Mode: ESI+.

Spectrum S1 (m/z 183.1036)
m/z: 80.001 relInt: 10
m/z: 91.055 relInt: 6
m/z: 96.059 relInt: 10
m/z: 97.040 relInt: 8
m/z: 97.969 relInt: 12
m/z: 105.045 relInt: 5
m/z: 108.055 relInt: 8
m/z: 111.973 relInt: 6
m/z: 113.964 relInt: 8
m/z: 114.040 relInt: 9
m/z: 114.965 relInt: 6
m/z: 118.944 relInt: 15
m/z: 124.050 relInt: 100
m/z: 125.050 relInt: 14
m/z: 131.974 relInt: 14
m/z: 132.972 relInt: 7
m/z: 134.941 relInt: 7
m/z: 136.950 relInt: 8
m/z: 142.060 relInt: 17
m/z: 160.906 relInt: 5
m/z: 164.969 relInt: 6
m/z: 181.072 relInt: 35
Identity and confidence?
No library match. No formula scored well. Small ions: 91.055 C7H7+. RT 1.0 min.

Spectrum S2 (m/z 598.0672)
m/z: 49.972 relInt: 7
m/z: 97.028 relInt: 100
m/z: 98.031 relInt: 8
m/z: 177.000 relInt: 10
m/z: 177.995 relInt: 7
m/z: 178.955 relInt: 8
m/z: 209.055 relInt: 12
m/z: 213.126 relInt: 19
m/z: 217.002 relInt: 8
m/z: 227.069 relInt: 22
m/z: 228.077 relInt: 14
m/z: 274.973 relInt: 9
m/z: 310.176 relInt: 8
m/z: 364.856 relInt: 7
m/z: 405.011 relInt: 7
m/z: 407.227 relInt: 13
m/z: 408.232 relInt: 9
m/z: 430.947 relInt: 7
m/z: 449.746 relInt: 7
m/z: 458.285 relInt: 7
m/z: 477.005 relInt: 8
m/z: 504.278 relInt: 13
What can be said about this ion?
[M+NH4]+ of C15H22N2O18P2; a weak lead is Uridine 5'-diphosphoglucuronic acid, O=C(O)C1OC(OP(=O)(O)OP(=O)(O)OCC2OC(n3ccc(=O)[nH]c3=O)C(O)C2O)C(O)C(O)C1O or something close to it. Class: Pyrimidine nucleotides. RT 2.2 min.
Annotated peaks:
97.028 = C5H5O2+
209.055 = C9H9N2O4+
Ranked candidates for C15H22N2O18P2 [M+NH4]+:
Uridine 5'-diphosphoglucuronic acid, O=C(O)C1OC(OP(=O)(O)OP(=O)(O)OCC2OC(n3ccc(=O)[nH]c3=O)C(O)C2O)C(O)C(O)C1O, p=69%
O=CC(O)C(O)C(O)C(O)C(=O)OP(=O)(OCC1OC(n2ccc(=O)[nH]c2=O)C(O)C1O)OP(=O)(O)O, p=4%
O=C(O)C1OC(OC2C(COP(=O)(O)OP(=O)(O)O)OC(n3ccc(=O)[nH]c3=O)C2O)C(O)C(O)C1O, p=4%
O=C(OC1C(COP(=O)(O)OP(=O)(O)O)OC(n2ccc(=O)[nH]c2=O)C1O)C(=O)C(O)C(O)C(O)CO, p=3%
something else, p=20%

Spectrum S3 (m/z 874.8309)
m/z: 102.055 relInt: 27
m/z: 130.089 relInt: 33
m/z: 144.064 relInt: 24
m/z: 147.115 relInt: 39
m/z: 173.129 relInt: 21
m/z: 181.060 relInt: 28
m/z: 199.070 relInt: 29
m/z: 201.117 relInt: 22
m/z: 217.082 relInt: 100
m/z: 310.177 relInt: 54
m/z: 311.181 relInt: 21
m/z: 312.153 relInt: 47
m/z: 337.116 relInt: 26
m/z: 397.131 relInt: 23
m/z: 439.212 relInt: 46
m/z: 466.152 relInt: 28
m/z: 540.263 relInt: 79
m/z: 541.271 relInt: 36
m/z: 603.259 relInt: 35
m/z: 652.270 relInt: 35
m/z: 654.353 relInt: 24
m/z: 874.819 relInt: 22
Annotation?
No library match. No formula scored well. Small ions: 102.055 C4H8NO2+. RT 3.1 min.

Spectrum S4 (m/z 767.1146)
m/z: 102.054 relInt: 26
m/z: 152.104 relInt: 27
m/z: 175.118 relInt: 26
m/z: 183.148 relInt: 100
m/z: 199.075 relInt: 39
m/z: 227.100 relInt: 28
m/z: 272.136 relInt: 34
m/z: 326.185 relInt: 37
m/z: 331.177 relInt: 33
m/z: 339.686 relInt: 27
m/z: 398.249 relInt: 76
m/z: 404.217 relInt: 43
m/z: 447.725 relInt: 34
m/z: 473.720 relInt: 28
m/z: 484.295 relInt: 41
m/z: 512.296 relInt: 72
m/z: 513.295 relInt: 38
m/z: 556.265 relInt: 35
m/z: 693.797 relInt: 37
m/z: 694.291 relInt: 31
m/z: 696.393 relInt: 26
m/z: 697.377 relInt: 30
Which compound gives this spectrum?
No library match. No formula scored well. Small ions: 102.054 C4H8NO2+. RT 3.2 min.

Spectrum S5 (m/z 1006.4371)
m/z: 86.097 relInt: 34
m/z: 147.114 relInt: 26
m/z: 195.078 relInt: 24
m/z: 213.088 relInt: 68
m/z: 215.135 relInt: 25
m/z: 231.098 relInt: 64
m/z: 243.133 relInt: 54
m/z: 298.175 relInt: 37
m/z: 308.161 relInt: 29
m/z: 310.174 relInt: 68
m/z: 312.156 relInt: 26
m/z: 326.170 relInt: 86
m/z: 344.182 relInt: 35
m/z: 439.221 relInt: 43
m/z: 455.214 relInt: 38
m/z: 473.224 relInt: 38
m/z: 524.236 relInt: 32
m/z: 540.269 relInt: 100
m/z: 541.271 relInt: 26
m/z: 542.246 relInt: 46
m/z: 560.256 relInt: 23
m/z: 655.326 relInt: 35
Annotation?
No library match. No formula scored well. Small ions: 86.097 C5H12N+. RT 3.4 min.

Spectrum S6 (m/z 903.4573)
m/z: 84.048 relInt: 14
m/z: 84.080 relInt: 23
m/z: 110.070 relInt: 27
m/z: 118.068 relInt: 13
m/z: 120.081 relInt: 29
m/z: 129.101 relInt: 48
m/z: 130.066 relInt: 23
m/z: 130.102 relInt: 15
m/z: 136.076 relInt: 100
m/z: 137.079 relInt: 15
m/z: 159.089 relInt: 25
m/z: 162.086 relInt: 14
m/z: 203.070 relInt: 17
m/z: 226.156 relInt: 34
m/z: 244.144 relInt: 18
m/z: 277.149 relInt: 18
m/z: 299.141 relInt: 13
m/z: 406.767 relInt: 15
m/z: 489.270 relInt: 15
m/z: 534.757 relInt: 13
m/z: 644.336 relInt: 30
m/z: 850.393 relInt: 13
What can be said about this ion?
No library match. No formula scored well. Small ions: 130.066 C9H8N+, 84.080 C5H10N+. RT 4.2 min.

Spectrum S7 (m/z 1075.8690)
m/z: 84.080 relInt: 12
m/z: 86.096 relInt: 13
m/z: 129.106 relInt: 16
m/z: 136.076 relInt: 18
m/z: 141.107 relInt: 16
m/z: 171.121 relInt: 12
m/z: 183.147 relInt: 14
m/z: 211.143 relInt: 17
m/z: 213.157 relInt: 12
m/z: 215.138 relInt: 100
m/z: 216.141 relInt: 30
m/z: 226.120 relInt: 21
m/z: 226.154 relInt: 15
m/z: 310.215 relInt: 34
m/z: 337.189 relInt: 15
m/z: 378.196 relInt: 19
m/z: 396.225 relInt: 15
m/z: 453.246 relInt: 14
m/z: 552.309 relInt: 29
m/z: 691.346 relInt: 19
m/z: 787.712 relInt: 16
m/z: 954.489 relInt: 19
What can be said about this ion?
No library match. No formula scored well. Small ions: 86.096 C5H12N+, 84.080 C5H10N+. RT 4.6 min.

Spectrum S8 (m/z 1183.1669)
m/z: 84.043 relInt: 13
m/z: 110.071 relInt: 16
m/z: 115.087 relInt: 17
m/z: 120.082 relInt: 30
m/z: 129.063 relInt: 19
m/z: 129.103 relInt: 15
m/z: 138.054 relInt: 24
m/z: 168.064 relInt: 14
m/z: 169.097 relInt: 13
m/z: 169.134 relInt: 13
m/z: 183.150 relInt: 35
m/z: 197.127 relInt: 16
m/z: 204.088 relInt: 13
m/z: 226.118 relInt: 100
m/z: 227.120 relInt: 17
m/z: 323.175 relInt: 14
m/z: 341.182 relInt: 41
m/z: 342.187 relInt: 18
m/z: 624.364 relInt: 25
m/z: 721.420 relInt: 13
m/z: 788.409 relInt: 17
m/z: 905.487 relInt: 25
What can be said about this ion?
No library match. No formula scored well. Small ions: 115.087 C5H11N2O+. RT 5.0 min.

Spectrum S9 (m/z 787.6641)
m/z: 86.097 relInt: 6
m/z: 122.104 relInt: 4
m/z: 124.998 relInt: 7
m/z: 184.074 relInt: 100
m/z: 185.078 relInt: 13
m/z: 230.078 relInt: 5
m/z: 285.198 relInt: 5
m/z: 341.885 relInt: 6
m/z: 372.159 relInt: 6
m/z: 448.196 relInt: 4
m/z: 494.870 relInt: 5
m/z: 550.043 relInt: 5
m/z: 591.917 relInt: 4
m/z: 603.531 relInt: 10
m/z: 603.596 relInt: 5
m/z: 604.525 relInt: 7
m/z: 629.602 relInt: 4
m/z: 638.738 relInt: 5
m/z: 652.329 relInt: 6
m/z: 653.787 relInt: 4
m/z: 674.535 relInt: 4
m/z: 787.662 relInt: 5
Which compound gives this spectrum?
Tentatively the lipid SM 40:1;O2 (C45H91N2O6P, [M+H]+). RT 6.7 min.
Annotated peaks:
86.097 = C5H12N+
124.998 = C4HN2O3+
230.078 = C6H17NO6P+
629.602 = C39H82O3P+
787.662 = precursor

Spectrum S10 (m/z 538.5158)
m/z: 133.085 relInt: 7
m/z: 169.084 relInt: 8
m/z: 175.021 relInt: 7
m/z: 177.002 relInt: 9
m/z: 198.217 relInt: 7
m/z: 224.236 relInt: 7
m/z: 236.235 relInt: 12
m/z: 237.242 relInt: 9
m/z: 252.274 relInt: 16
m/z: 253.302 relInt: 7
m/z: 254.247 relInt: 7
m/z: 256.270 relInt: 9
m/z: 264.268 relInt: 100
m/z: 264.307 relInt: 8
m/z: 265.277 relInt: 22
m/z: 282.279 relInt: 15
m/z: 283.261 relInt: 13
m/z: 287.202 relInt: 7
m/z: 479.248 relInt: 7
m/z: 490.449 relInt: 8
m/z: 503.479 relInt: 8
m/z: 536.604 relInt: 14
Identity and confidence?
Probably Cer 34:1;O2, C34H67NO3, as [M+H]+. RT 10.6 min.
Annotated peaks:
224.236 = C15H30N+
254.247 = C16H32NO+
264.268 = C18H34N+
282.279 = C18H36NO+
283.261 = C18H35O2+
503.479 = C34H63O2+

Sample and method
Organism: Homo sapiens
MS platform: maXis
Method: RPLC positive mode, maXis impact HD
Material: breast milk
Study: human breast milk metabolomics (positive mode)
